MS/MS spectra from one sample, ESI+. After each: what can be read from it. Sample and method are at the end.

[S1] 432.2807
87.044	5	C4H7O2+
89.060	100	C4H9O2+
90.063	2
133.086	61	C6H13O3+
134.089	2
177.112	16	C8H17O4+
221.139	2
415.254	10	C18H39O10+ (loss of NH3)
Annotation?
[M+NH4]+ of C18H38O10, probably Nonaethylene glycol, OCCOCCOCCOCCOCCOCCOCCOCCOCCO. Likely class: Organooxygen compounds. Confidence 0.88. RT = 2.6 min.
Possible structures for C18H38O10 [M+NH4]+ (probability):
- 0.88 Nonaethylene glycol, OCCOCCOCCOCCOCCOCCOCCOCCOCCO
- 0.12 not listed

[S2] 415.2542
81.070	2
87.044	6	C4H7O2+
89.060	100	C4H9O2+
99.044	12	C5H7O2+
107.070	2
123.117	10	C9H15+
133.086	50	C6H13O3+
145.050	8	C6H9O4+
177.112	11	C8H17O4+
202.107	28
216.124	12
Which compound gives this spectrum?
[M+H]+ of C18H38O10, probably Nonaethylene glycol, OCCOCCOCCOCCOCCOCCOCCOCCOCCO. Confidence 0.72. RT = 2.7 min.
Possible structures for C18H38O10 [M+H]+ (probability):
- 0.72 Nonaethylene glycol, OCCOCCOCCOCCOCCOCCOCCOCCOCCO
- 0.28 not listed

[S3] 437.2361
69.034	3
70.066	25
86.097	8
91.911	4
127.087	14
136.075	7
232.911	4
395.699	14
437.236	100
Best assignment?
By mass alone: 127.087 C6H11N2O+, 86.097 C5H12N+, 70.066 C4H8N+, 69.034 C4H5O+. Commonly read as 86.097 (leucine or isoleucine immonium), 70.066 (proline immonium), though other structures fit. RT = 2.7 min

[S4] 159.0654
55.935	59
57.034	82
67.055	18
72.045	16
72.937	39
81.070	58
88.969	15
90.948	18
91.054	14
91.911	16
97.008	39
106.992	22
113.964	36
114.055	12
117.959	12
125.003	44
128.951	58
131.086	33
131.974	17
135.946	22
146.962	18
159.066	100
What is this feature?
Best ion formula, uncertain: C7H11O4+. This scan alone may not settle the call. RT = 2.7 min

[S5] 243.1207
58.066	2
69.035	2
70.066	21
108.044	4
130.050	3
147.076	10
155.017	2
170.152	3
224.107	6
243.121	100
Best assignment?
By mass alone: 108.044 C6H6NO+, 70.066 C4H8N+, 58.066 C3H8N+. Commonly read as 70.066 (proline immonium), though other structures fit. RT = 2.7 min

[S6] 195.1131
58.066	13	C3H8N+ (loss of C7H7NO2)
70.066	3
81.070	2
89.060	8
93.069	2
107.049	3
107.086	2
113.964	3
121.065	3
121.101	3
131.974	2
135.044	36	C8H7O2+ (loss of C2H8N2)
136.047	13
138.066	12
149.059	3
149.107	67	C9H13N2+ (loss of CH2O2)
151.039	4
151.123	100	C9H15N2+ (loss of CO2)
152.126	4
178.087	3
195.112	40	precursor
What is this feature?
Likely formula C10H14N2O2 ([M+H]+, ion C10H15N2O2+). Confidence 0.88. RT = 2.7 min

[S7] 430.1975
58.066	3
74.060	23	C3H8NO+
91.054	2
119.049	5	C8H7O+
120.081	21	C8H10N+
136.076	100	C8H10NO+
137.080	4
166.086	27	C9H12NO2+
175.087	5	C10H11N2O+
192.102	86	C11H14NO2+
193.106	4
202.086	10	C12H12NO2+
221.129	4
230.081	3
237.123	57	C12H17N2O3+ (loss of C10H11NO3)
238.127	4
247.108	3
249.123	4
265.118	28	C13H17N2O4+ (loss of C9H11NO2)
267.134	23	C13H19N2O4+ (loss of C9H9NO2)
277.118	3
412.186	3
What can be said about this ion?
Likely Tyr-Thr-Phe, CC(O)C(NC(=O)C(N)Cc1ccc(O)cc1)C(=O)NC(Cc1ccccc1)C(=O)O or a close isomer (C22H27N3O6, [M+H]+). Likely class: Carboxylic acids and derivatives. Confidence 0.76. RT = 2.7 min.
Possible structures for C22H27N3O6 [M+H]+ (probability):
- 0.76 Tyr-Thr-Phe, CC(O)C(NC(=O)C(N)Cc1ccc(O)cc1)C(=O)NC(Cc1ccccc1)C(=O)O
- 0.24 not listed

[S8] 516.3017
69.034	16	C4H5O+
70.065	5
73.029	6	C3H5O2+
83.049	10	C5H7O+
87.044	43	C4H7O2+
89.060	100	C4H9O2+
95.049	4	C6H7O+
99.044	39	C5H7O2+
111.044	22	C6H7O2+
125.060	8	C7H9O2+
131.070	7	C6H11O3+
133.086	50	C6H13O3+
137.059	4	C8H9O2+
151.097	6	C6H15O4+
155.070	23	C8H11O3+
173.081	9	C8H13O4+
175.096	5	C8H15O4+
177.112	10	C8H17O4+
195.123	6	C8H19O5+
199.097	5	C10H15O4+
305.158	6
499.275	15	C22H43O12+ (loss of NH3)
What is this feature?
Best ion formula, uncertain: C22H46NO12+. Confidence 0.69. RT = 2.7 min.
Possible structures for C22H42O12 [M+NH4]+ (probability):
- 0.28 OCCOCCOCCOCCOC1COC2C(OCCOCCOCCOCCO)COC12
- 0.06 O=C(CCCCC(=O)OCCOCCOCCOCCO)OCCOCCOCCOCCO
- 0.03 OCCOCCOCCOCCOCCOC1COC2C(OCCOCCOCCO)COC12 (in silico)
- 0.63 not listed

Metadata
Organism or sample type: Homo sapiens
Instrument: Q Exactive
Time: 10:00 h
Material: saliva
Extract: 80% methanol
Study: SEED - Saliva Dataset
